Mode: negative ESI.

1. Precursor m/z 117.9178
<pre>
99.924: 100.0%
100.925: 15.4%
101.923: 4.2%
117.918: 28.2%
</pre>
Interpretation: Likely inorganic or metal-containing ion. This scan alone may not settle the call. The spectrum may be mixed. RT 1552 s. Collision energy 21.5.

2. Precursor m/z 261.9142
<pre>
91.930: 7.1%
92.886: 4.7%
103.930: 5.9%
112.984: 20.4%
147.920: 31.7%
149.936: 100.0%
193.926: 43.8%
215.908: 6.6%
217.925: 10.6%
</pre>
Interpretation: Likely inorganic or metal-containing ion. RT 1554 s. Collision energy 21.5.

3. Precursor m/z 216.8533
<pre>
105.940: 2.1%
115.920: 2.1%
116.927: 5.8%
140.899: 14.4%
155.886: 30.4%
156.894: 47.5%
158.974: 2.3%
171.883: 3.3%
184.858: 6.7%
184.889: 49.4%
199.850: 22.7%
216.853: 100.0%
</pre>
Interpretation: Likely inorganic or metal-containing ion. The spectrum may be mixed. RT 1554 s. Collision energy 21.5.

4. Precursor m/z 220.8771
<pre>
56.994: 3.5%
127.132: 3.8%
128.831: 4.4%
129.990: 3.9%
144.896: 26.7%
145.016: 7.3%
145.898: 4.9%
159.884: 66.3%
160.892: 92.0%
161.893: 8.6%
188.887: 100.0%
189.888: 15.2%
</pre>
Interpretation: Likely inorganic or metal-containing ion. RT 1552 s. Collision energy 21.5.

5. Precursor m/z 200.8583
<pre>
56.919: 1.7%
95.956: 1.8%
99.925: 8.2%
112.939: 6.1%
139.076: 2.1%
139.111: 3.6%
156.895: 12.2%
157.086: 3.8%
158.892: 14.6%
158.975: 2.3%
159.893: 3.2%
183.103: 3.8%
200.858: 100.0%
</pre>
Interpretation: Likely inorganic or metal-containing ion. The spectrum may be mixed. RT 1553 s. Collision energy 21.5.

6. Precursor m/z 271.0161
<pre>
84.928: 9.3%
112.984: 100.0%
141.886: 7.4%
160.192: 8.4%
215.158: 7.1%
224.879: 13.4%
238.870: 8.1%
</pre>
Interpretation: Likely inorganic or metal-containing ion. RT 1553 s. Collision energy 21.5.

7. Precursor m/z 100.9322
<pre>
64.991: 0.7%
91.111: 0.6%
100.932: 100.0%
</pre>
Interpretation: Likely inorganic or metal-containing ion. This scan alone may not settle the call. RT 1554 s. Collision energy 21.5.

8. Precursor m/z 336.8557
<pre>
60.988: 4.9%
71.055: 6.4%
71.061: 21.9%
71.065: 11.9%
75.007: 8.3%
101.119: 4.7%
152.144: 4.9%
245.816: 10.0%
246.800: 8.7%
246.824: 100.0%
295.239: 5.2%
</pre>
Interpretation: Likely inorganic or metal-containing ion. RT 1553 s. Collision energy 21.5.

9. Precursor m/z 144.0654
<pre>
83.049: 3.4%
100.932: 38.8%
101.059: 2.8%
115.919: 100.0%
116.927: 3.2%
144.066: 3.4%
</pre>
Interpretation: Likely inorganic or metal-containing ion. RT 1551 s. Collision energy 21.5.

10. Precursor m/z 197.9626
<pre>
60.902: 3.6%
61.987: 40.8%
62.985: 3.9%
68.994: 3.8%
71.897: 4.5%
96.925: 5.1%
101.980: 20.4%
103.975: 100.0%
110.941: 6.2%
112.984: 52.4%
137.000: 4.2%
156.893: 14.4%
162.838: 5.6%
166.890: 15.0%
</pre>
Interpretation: Likely inorganic or metal-containing ion. RT 1554 s. Collision energy 21.5.

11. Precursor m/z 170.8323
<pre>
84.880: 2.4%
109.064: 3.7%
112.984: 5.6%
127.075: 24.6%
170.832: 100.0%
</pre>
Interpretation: Likely inorganic or metal-containing ion. This scan alone may not settle the call. The spectrum may be mixed. RT 1555 s. Collision energy 21.5.

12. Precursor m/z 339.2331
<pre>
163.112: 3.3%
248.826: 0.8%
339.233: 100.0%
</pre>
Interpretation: Likely 2,2`-Methylenebis(6-tert-butyl-p-cresol), Cc1cc(Cc2cc(C)cc(C(C)(C)C)c2O)c(O)c(C(C)(C)C)c1 (C23H32O2, [M-H]-). RT 1554 s. Collision energy 21.5.

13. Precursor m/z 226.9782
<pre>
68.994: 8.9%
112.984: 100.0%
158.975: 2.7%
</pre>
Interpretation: Likely inorganic or metal-containing ion. This scan alone may not settle the call. RT 1555 s. Collision energy 21.5.

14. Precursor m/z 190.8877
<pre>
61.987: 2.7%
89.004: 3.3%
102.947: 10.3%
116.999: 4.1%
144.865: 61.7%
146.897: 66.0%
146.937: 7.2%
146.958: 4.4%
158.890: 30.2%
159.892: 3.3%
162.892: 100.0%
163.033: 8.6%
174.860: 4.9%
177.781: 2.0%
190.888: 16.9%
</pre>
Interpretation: Likely inorganic or metal-containing ion. The spectrum may be mixed. RT 1554 s. Collision energy 21.5.

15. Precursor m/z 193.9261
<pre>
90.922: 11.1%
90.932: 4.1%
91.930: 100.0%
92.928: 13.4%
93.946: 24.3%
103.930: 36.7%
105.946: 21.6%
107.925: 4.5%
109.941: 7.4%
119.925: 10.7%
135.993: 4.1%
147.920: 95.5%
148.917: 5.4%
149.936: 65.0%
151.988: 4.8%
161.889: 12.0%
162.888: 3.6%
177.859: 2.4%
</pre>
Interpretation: Likely inorganic or metal-containing ion. RT 1555 s. Collision energy 21.5.

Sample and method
Sample origin: Solanum lycopersicum
MS platform: Thermo Q Exactive Plus Orbitrap
Extract: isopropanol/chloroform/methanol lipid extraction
Material: roots
Strain: Moneymaker
Method: C30 reversed phase, negative mode
Treatment: control (no waterlogging)
Sample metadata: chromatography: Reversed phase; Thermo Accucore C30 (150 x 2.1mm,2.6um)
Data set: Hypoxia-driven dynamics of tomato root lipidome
